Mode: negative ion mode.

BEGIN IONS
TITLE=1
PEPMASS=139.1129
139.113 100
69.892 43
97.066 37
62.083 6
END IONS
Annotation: Precursor loses C3H6 to 97.066. Ion C9H15O-, likely [M-H]- of C9H16O; structure open.

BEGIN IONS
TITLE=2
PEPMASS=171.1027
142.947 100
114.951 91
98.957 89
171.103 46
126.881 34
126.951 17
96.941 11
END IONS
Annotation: Ion formula probably C9H15O3-. The call may need more than this one scan. Some main peaks are unassigned, so the spectrum may be mixed.

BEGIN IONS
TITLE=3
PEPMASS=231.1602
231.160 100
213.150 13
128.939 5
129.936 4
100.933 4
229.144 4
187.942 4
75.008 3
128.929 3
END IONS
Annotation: Precursor loses H2O to 213.150. Ion C12H23O4-, likely [M-H]- of C12H24O4; structure open.

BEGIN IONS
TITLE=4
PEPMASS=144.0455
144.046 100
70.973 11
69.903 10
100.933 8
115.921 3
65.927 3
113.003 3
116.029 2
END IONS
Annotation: Precursor loses CH5N to 113.003. Ion C9H6NO-, likely [M-H]- of C9H7NO; structure open.

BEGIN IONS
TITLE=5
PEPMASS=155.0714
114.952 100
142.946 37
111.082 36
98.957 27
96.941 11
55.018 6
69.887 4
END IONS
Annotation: Precursor loses CO2 to 111.082. Assigned ions: 111.082 C7H11O-, 55.018 C3H3O-. Ion formula probably C8H11O3-. Some main peaks are unassigned, so the spectrum may be mixed.

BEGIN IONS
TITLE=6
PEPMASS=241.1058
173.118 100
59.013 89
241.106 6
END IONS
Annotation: Unassigned.

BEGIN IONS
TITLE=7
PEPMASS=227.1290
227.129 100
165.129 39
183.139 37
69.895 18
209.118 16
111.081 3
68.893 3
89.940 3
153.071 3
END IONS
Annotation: Precursor loses H2O to 209.118, CO2 to 183.139. Fragments: 209.118 C12H17O3-, 183.139 C11H19O2-, 165.129 C11H17O-, 111.081 C7H11O-. Tentatively the lipid FA 12:2;O2 (C12H20O4, [M-H]-). Estimated probability 0.53.

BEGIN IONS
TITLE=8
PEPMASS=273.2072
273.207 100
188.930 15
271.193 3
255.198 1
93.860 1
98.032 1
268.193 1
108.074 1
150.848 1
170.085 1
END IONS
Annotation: Ion formula probably C15H29O4-.

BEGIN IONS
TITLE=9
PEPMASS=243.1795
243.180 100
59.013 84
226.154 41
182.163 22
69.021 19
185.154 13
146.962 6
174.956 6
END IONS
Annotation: Precursor loses NH3 to 226.154.

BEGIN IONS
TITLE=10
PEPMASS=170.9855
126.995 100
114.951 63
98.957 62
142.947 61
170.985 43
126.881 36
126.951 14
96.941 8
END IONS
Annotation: Precursor loses CO2 to 126.995. Ion C7H4ClO3-, likely [M-H]- of C7H5ClO3; structure open. Some main peaks are unassigned, so the spectrum may be mixed.

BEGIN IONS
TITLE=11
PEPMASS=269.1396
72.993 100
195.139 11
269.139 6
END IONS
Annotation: Precursor loses C2H2O3 to 195.139. Assigned ions: 195.139 C12H19O2-, 72.993 C2HO3-. Tentatively O=C(O)C(O)C(C(=O)O)C12CCCCC1CCCC2 (C14H22O5, [M-H]-). Estimated probability 0.51.
Candidates for C14H22O5 [M-H]-, with the chance of each: O=C(O)C(O)C(C(=O)O)C12CCCCC1CCCC2 0.51; O=C(O)C(O)C(C(=O)O)C1CCCC2CCCCC21 0.05; none of these 0.44

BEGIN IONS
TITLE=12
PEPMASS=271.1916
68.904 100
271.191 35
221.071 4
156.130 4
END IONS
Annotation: Ion formula probably C15H27O4-. Some main peaks are unassigned, so the spectrum may be mixed.

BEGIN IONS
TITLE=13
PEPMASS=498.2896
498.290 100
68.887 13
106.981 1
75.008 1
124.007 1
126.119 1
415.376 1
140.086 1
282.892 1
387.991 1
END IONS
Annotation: Assigned ions: 124.007 C2H6NO3S-, 106.981 C2H3O3S-, 75.008 C2H3O3-. Ion formula probably C26H44NO6S-.

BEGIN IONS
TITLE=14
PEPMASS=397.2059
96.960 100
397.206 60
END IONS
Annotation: Tentatively HPOS, CC(=O)C1CCC2C3CCC4CC(OS(=O)(=O)O)CCC4(C)C3CCC12C (C21H34O5S, [M-H]-). Estimated probability 0.54.
Candidates for C21H34O5S [M-H]-, with the chance of each: HPOS, CC(=O)C1CCC2C3CCC4CC(OS(=O)(=O)O)CCC4(C)C3CCC12C 0.54; none of these 0.46

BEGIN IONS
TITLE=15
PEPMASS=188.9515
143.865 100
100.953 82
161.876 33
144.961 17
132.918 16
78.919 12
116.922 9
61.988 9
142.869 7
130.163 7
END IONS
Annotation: Precursor loses CO2 to 144.961. Ion formula probably C7H3Cl2O2-.

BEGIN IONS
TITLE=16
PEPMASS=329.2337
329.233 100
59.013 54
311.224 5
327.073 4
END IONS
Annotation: Ion C18H33O5-, likely [M-H]- of C18H34O5; structure open. Estimated probability 0.71.

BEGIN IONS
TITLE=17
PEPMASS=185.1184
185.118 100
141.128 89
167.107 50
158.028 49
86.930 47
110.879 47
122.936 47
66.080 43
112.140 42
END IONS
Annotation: Precursor loses H2O to 167.107, CO2 to 141.128. Peaks explained: 167.107 C10H15O2-, 141.128 C9H17O-. Composition C10H17O3-; not identified further. Some main peaks are unassigned, so the spectrum may be mixed.

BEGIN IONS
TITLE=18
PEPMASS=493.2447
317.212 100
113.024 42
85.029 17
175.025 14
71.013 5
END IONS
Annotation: Precursor loses C6H8O6 to 317.212. Main product ions: 317.212 C20H29O3-, 113.024 C5H5O3-. Ion C26H37O9-, likely [M-H]- of C26H38O9; structure open. Estimated probability 0.88.

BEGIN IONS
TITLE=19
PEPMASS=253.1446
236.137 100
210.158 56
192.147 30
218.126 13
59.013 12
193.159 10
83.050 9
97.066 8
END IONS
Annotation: Not annotated.

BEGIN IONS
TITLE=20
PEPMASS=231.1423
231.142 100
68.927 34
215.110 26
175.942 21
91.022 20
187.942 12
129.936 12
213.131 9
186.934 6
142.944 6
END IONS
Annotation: Precursor loses H2O to 213.131.

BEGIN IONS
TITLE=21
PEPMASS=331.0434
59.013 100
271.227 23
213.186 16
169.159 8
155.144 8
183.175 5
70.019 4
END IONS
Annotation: Candidate ion formulas, none certain: C9H16O11P- 0.22; C20H11O3S- 0.10.

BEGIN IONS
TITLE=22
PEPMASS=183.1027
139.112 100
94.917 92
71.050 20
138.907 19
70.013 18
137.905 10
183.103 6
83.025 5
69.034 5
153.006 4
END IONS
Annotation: Precursor loses CO2 to 139.112.

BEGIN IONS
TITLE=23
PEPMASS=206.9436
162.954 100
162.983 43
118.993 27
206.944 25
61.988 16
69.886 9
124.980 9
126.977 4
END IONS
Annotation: Likely inorganic or metal-containing ion. Estimated probability 0.65.

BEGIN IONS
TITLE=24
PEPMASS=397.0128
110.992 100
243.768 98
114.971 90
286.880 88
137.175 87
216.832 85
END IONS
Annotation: Likely inorganic or metal-containing ion. Estimated probability 0.65.

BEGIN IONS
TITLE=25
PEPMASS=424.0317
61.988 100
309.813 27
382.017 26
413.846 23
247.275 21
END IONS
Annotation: Likely inorganic or metal-containing ion. Estimated probability 0.65.

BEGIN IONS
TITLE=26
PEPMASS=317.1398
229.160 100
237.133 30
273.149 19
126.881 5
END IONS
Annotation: Precursor loses CO2 to 273.149. Candidate ion formulas, none certain: C18H21O5- 0.90. The first would be C18H22O5 as [M-H]-.

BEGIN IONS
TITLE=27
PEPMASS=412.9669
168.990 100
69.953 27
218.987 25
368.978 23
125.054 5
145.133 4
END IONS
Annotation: Precursor loses CO2 to 368.978. Candidate ion formulas, none certain: C15H10ClN2O6S2- 0.12.

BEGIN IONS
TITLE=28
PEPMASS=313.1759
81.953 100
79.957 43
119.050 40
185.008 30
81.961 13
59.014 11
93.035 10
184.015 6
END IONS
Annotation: Unknown.

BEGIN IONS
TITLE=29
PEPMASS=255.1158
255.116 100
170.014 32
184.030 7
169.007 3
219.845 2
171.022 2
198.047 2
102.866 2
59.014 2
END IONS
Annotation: Candidate ion formulas, none certain: C14H20ClO2- 0.30.

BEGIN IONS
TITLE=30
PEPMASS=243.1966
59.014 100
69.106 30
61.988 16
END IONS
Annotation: Composition C14H27O3-; not identified further. Estimated probability 1.00.
